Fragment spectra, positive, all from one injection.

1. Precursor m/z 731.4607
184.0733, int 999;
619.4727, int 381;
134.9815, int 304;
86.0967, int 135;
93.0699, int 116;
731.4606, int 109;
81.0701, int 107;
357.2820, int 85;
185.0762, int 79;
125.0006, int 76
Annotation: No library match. Formula: undetermined. Low-mass fragments fit 93.0699 C7H9+, 86.0967 C5H12N+, 81.0701 C6H9+. It comes off at 695 s.

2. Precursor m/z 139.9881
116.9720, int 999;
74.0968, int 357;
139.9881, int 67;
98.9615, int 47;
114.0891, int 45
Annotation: Likely inorganic or metal-containing ion. A better scan would help confirm this. It comes off at 693 s.

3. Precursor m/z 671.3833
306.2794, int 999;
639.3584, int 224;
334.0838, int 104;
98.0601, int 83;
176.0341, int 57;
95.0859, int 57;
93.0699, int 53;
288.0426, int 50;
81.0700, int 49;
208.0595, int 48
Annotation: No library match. Formula: undetermined. Low-mass fragments fit 98.0601 C5H8NO+, 95.0859 C7H11+, 93.0699 C7H9+. It comes off at 687 s.

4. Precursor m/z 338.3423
338.3423, int 999 [precursor];
97.1014, int 579 [C7H13+];
83.0858, int 558 [C6H11+];
81.0701, int 366 [C6H9+];
321.3170, int 291;
95.0855, int 269 [C7H11+];
303.3047, int 240 [C22H39+ (H2O + NH3 lost)];
111.1168, int 220 [C8H15+];
121.1012, int 210;
109.1011, int 199 [C8H13+]
Annotation: Likely formula C22H43NO ([M+H]+, ion C22H44NO+). Likely class: Fatty Acyls. It comes off at 677 s.

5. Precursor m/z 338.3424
338.3422, int 999 [precursor];
83.0857, int 676 [C6H11+];
97.1013, int 604 [C7H13+];
321.3151, int 426 [C22H41O+ (NH3 lost)];
95.0858, int 422 [C7H11+];
81.0701, int 381 [C6H9+];
303.3052, int 270 [C22H39+ (H2O + NH3 lost)];
121.1013, int 262;
135.1166, int 259 [C10H15+];
71.0860, int 234 [C5H11+]
Annotation: Likely formula C22H43NO ([M+H]+, ion C22H44NO+). Likely class: Fatty Acyls. It comes off at 692 s.

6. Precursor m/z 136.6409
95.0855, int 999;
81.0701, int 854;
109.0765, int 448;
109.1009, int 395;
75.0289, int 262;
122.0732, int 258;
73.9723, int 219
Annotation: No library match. Formula: undetermined. It comes off at 702 s.

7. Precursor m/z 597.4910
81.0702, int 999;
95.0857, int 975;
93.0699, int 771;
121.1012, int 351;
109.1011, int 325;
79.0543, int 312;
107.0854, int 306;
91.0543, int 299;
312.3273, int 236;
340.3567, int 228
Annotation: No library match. Formula: undetermined. Low-mass fragments fit 109.1011 C8H13+, 107.0854 C8H11+, 95.0857 C7H11+, 93.0699 C7H9+, 91.0543 C7H7+, 81.0702 C6H9+, 79.0543 C6H7+. It comes off at 686 s.

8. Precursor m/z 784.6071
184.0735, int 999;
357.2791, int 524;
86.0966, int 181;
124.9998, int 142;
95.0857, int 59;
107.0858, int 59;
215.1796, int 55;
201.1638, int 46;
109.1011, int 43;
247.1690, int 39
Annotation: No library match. Formula: undetermined. Low-mass fragments fit 107.0858 C8H11+, 95.0857 C7H11+, 86.0966 C5H12N+. It comes off at 686 s.

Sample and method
Listed for the study as a whole: Homo sapiens, Solanum lycopersicum
Acquired on: Q Exactive
Study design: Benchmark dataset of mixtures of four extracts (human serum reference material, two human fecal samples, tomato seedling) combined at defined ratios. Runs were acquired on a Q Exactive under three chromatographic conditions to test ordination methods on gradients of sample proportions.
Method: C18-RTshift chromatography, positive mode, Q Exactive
Material: mixture of extracts
Extract: 70/30 methanol/water, SPE
Group: mixture percent fecal 1_fecal 2_tomato_serum: 0_50_0_50
Title: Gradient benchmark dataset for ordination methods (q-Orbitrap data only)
Tags: non-targeted LC-MS/MS, metabolomics, Benchmarking dataset, Gradient benchmarking dataset
MassIVE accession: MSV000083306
